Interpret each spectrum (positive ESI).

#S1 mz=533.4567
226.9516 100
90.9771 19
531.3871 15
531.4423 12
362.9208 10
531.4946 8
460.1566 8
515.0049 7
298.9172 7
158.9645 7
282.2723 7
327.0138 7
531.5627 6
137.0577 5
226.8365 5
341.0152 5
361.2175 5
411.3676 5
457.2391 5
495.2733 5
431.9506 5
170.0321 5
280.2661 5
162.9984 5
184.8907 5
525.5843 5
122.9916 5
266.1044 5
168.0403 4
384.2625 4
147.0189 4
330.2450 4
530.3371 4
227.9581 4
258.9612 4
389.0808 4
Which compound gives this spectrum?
Ion formula C32H62NaO4+; adduct and structure open. Another ion of the same compound would help confirm this. Some main peaks are unassigned, so the spectrum may be mixed. RT = 10.0 min

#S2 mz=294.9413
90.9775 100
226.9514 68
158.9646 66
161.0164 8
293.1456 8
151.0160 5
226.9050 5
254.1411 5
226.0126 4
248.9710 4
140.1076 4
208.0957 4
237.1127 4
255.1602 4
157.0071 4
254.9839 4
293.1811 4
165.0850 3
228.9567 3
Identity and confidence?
Likely inorganic or metal-containing ion. Confidence 0.80. RT = 10.1 min

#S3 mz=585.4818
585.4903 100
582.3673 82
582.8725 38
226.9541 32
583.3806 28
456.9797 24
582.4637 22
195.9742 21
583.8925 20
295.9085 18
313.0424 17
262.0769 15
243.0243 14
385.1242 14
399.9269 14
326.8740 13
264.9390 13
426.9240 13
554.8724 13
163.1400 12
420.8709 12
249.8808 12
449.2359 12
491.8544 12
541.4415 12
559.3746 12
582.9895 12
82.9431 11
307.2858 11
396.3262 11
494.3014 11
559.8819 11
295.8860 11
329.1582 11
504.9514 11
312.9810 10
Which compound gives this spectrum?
Ion formula probably C36H66NaO4+. This scan alone may not settle the call. Some main peaks are unassigned, so the spectrum may be mixed. RT = 10.1 min

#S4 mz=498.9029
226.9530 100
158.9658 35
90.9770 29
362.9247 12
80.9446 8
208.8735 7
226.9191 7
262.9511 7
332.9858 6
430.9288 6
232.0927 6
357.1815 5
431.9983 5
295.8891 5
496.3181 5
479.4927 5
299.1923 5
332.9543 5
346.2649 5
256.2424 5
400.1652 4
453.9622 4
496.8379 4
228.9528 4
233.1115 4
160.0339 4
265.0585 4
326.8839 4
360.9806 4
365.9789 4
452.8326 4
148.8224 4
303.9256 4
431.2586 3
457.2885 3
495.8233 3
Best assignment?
Likely inorganic or metal-containing ion. This scan alone may not settle the call. Confidence 0.62. RT = 10.2 min

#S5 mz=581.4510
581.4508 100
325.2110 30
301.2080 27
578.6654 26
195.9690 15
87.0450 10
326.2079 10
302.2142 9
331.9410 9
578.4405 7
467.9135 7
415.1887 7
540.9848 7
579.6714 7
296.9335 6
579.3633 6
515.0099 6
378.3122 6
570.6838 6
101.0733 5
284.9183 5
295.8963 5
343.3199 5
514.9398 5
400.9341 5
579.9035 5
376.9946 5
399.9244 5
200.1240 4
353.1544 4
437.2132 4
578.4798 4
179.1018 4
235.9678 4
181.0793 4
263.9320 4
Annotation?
Ion formula probably C36H62NaO4+. This scan alone may not settle the call. RT = 10.2 min

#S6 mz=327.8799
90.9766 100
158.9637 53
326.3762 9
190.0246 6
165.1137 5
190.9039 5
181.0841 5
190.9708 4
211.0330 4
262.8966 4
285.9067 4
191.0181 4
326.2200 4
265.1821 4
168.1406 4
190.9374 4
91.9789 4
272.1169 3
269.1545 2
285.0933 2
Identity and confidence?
Likely inorganic or metal-containing ion. Confidence 0.80. RT = 10.2 min

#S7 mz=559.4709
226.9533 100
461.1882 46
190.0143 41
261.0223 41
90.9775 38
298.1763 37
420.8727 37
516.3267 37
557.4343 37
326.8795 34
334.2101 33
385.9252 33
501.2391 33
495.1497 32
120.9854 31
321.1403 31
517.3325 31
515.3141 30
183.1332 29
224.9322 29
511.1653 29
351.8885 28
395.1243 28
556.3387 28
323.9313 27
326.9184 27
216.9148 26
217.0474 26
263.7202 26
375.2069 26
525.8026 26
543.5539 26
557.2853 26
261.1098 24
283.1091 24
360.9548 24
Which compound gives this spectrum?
Ion formula probably C36H63O4+. This scan alone may not settle the call. RT = 10.2 min

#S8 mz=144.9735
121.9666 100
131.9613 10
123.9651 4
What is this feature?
Likely inorganic or metal-containing ion. Confidence 0.80. RT = 10.2 min

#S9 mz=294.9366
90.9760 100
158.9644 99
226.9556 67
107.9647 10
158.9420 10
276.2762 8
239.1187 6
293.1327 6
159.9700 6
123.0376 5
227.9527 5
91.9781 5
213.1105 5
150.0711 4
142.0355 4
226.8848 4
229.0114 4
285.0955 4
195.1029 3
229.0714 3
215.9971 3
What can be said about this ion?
Likely inorganic or metal-containing ion. Confidence 0.80. RT = 10.2 min

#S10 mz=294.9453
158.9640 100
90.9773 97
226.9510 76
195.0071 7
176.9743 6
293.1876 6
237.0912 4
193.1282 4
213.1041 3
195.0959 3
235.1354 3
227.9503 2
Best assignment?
Likely inorganic or metal-containing ion. Confidence 0.80. RT = 10.3 min

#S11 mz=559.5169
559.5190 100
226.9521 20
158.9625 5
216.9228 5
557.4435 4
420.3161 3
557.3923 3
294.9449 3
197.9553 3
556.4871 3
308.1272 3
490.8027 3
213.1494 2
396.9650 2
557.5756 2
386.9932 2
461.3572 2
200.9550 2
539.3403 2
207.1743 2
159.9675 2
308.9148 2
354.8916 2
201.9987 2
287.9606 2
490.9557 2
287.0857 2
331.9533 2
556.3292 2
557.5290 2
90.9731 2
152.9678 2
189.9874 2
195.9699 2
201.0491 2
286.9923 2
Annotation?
Ion formula probably C34H68N2NaO2+. Another ion of the same compound would help confirm this. RT = 10.3 min

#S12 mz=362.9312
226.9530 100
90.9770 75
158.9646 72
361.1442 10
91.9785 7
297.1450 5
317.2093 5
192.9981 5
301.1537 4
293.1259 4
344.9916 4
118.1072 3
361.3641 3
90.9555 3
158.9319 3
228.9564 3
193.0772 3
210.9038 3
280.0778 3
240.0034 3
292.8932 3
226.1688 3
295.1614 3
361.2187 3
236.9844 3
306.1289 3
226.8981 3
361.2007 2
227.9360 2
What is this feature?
Likely salt cluster ion: C2H9O10SNa6+. Confidence 0.97. RT = 10.3 min

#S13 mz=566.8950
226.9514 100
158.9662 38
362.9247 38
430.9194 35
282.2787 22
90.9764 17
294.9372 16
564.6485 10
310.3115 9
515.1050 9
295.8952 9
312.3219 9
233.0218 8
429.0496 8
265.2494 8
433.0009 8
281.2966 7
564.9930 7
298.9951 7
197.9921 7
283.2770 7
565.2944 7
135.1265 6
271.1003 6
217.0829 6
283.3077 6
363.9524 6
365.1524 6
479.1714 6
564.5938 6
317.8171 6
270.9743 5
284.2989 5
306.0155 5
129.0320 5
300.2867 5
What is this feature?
Likely inorganic or metal-containing ion. This scan alone may not settle the call. Confidence 0.66. RT = 10.3 min

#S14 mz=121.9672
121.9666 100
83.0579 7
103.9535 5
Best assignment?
Likely inorganic or metal-containing ion. This scan alone may not settle the call. Confidence 0.53. RT = 10.3 min

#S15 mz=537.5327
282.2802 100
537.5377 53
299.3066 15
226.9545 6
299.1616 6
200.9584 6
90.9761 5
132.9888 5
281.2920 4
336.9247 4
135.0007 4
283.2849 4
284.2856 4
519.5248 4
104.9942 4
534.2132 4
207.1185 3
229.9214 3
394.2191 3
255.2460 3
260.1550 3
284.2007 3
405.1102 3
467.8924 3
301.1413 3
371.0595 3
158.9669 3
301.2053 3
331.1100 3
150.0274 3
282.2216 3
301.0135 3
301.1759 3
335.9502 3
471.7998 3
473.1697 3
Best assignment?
Ion formula probably C34H69N2O2+. Confidence 0.58. RT = 10.3 min.
Possible structures for C34H68N2O2 [M+H]+ (probability): N-[2-(hexadecanoylamino)ethyl]hexadecanamide, CCCCCCCCCCCCCCCC(=O)NCCNC(=O)CCCCCCCCCCCCCCC: 0.39; none of these: 0.61

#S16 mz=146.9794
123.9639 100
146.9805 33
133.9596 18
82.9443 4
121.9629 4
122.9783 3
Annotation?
Likely inorganic or metal-containing ion. Confidence 0.80. RT = 10.4 min

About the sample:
Sample origin: Homo sapiens
Acquired on: impact
Sample metadata: material: feces; clinical group: healthy; extract: ethanol-water (9:1); time: day 0; method: C18 reverse phase, ESI positive, Maxis Impact HD
Study: Malawi Legume Study
